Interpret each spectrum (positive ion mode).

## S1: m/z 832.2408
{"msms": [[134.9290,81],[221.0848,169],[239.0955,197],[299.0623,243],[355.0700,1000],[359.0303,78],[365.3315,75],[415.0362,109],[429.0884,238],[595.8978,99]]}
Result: Reads as siloxane background ion. It comes off at 29.0 min. Collision energy 23.

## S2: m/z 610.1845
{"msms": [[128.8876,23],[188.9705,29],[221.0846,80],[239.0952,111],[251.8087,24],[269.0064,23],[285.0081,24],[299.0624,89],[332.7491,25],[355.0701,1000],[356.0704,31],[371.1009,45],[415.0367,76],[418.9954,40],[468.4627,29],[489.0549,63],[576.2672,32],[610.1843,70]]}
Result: Reads as siloxane background ion. It comes off at 28.9 min. Collision energy 23.

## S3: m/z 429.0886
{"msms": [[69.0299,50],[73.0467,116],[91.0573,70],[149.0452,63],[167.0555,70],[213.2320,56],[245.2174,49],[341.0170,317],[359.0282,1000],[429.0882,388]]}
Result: Reads as siloxane background ion. It comes off at 29.2 min. Collision energy 23.

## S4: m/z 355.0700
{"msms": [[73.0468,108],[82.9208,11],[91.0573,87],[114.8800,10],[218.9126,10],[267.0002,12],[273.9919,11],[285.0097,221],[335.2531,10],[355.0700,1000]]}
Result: Reads as siloxane background ion. It comes off at 28.9 min. Collision energy 23.

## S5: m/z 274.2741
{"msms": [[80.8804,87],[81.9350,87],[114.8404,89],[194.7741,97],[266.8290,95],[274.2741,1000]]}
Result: Best ion formula, uncertain: C16H36NO2+. It comes off at 28.9 min. Collision energy 23.

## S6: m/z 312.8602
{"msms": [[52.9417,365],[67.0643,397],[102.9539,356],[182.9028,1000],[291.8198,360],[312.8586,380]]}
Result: Reads as inorganic or metal-containing ion. The spectrum may be mixed. It comes off at 29.2 min. Collision energy 23.

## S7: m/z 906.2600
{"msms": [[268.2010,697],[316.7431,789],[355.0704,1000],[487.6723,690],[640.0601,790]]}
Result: Reads as siloxane background ion. This scan alone may not settle the call. It comes off at 29.1 min. Collision energy 23.

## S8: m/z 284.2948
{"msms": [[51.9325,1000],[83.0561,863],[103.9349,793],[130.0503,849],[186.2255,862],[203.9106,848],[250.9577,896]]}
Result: Best ion formula, uncertain: C18H38NO+. Much of the strong signal is not assigned to this ion. It comes off at 29.1 min. Collision energy 23.

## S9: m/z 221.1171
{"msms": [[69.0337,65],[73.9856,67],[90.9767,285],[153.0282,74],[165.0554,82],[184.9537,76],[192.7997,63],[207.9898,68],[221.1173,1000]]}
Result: Best ion formula, uncertain: C13H17O3+. May be an in-source fragment. The spectrum may be mixed. It comes off at 29.1 min. Collision energy 23.

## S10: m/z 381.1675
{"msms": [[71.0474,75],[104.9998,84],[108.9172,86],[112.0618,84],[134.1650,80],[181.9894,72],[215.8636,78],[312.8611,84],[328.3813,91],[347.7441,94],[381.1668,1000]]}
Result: Best ion formula, uncertain: C21H26NaO5+. Another ion of the same compound would help confirm this. It comes off at 29.0 min. Collision energy 23.

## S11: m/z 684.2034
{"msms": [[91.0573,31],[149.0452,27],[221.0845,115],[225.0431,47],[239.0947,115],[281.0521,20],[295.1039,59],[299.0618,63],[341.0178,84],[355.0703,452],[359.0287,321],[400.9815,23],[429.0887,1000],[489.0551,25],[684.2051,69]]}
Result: Reads as siloxane background ion. It comes off at 29.1 min. Collision energy 23.

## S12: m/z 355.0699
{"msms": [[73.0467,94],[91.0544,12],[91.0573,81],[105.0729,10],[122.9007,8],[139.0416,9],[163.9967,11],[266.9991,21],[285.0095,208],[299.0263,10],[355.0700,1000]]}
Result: Reads as siloxane background ion. It comes off at 29.1 min. Collision energy 23.

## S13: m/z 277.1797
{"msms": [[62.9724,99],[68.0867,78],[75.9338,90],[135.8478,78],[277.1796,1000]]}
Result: Best ion formula, uncertain: C17H25O3+. This scan alone may not settle the call. It comes off at 29.1 min. Collision energy 23.

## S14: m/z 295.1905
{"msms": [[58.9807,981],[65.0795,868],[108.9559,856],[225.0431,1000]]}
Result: Best ion formula, uncertain: C17H27O4+. Another ion of the same compound would help confirm this. Much of the strong signal is not assigned to this ion. It comes off at 29.0 min. Collision energy 23.

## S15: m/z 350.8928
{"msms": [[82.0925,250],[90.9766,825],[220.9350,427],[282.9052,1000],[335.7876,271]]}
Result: Reads as inorganic or metal-containing ion. It comes off at 29.1 min. Collision energy 23.

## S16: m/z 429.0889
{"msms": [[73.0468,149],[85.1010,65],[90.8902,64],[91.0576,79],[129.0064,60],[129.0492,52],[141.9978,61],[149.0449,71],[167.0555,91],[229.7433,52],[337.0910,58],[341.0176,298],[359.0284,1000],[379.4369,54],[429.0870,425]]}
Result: Reads as siloxane background ion. It comes off at 29.0 min. Collision energy 23.

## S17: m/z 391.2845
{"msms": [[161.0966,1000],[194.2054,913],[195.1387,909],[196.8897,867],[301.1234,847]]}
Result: Best ion formula, uncertain: C24H39O4+. Much of the strong signal is not assigned to this ion. It comes off at 29.1 min. Collision energy 23.

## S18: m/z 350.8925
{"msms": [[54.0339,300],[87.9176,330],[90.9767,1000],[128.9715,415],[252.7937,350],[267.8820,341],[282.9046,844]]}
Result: Reads as inorganic or metal-containing ion. It comes off at 29.0 min. Collision energy 23.

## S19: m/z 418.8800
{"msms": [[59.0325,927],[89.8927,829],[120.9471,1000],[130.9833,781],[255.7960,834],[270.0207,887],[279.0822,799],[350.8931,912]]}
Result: Reads as inorganic or metal-containing ion. The spectrum may be mixed. It comes off at 29.1 min. Collision energy 23.

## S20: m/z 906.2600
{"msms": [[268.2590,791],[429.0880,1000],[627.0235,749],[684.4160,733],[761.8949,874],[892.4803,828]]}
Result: Reads as siloxane background ion. This scan alone may not settle the call. It comes off at 29.0 min. Collision energy 23.

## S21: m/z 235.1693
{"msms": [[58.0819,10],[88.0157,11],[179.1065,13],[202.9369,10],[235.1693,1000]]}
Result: Best ion formula, uncertain: C15H23O2+. It comes off at 29.1 min. Collision energy 23.

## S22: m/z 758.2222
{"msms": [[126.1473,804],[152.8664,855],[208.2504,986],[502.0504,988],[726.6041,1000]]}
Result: Reads as siloxane background ion. This scan alone may not settle the call. It comes off at 28.9 min. Collision energy 23.

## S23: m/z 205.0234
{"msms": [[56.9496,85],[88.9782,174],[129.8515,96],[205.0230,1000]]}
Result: Reads as inorganic or metal-containing ion. This scan alone may not settle the call. The spectrum may be mixed. It comes off at 29.0 min. Collision energy 23.

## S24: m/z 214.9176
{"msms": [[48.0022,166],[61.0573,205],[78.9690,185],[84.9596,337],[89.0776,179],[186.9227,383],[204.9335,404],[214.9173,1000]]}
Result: Reads as inorganic or metal-containing ion. It comes off at 29.0 min. Collision energy 23.

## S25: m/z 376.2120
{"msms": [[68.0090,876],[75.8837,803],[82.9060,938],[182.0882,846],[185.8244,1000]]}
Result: Best ion formula, uncertain: C21H30NO5+. This scan alone may not settle the call. Much of the strong signal is not assigned to this ion. It comes off at 29.1 min. Collision energy 23.

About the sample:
Sample origin: Homo sapiens
Acquired on: Thermo Orbitrap Exploris 240
Preparation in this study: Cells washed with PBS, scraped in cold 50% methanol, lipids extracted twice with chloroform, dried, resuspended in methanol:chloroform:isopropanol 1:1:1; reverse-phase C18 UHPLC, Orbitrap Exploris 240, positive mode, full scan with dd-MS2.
Material: cultured fibroblast cells
Treatment: HCMV infection (TB40/E-GFP)
Strain: HFF-hTERT fibroblasts
Time: 72 hours post infection
Data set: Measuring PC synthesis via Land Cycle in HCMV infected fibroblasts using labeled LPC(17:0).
